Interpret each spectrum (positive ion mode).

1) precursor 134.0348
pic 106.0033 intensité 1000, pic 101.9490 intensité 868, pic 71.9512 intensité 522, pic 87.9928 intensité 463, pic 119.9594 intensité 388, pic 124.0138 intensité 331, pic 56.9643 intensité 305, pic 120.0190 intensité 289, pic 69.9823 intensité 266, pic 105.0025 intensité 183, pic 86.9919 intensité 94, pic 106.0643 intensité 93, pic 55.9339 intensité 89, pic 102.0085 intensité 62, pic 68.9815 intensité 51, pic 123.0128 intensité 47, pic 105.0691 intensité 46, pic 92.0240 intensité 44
Neutral losses: C2H4 to 106.0033, C2H6O to 87.9928. Observed at 1062 s.

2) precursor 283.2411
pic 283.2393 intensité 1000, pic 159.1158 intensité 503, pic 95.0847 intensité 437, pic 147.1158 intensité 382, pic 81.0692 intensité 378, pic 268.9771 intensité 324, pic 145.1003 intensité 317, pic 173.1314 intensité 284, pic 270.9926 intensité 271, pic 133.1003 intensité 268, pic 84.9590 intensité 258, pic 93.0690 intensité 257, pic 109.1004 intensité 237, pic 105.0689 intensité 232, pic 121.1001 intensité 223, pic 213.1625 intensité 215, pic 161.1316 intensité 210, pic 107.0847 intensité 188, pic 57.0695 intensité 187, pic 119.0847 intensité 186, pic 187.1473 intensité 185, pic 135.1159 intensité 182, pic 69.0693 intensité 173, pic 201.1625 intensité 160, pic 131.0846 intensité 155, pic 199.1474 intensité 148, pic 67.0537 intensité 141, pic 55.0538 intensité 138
Ion formula probably C21H31+. Confidence 0.55. Observed at 1062 s.
Assigned peaks: 55.0538 C4H7+ | 57.0695 C4H9+ | 67.0537 C5H7+ | 69.0693 C5H9+ | 81.0692 C6H9+ | 93.0690 C7H9+ | 95.0847 C7H11+ | 105.0689 C8H9+ | 107.0847 C8H11+ | 109.1004 C8H13+ | 119.0847 C9H11+ | 121.1001 C9H13+ | 131.0846 C10H11+ | 133.1003 C10H13+ | 135.1159 C10H15+ | 145.1003 C11H13+ | 147.1158 C11H15+ | 159.1158 C12H15+ | 161.1316 C12H17+ | 173.1314 C13H17+ | 187.1473 C14H19+ | 199.1474 C15H19+ | 201.1625 C15H21+ | 213.1625 C16H21+ | 283.2393 C21H31+ precursor

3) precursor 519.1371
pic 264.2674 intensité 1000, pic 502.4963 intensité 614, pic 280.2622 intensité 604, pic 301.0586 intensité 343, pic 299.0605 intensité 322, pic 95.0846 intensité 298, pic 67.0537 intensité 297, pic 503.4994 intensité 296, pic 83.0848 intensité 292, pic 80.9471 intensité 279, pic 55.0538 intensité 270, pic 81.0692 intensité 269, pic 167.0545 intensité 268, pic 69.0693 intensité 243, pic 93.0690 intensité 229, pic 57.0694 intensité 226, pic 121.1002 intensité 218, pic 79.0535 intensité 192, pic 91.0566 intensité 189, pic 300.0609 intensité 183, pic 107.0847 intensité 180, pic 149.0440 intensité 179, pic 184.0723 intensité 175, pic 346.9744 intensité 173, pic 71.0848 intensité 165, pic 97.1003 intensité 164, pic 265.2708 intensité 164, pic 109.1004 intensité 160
Reads as siloxane background ion. A better scan would help confirm this. Confidence 0.93. Observed at 1062 s.

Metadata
Source: Homo sapiens
Acquired on: Orbitrap Fusion Lumos
Sample metadata: material: plasma (NIST RM 8231 suite); group: suite 2 material A; method: C18 HSS T3, positive mode; extract: cold ethanol protein precipitation
Data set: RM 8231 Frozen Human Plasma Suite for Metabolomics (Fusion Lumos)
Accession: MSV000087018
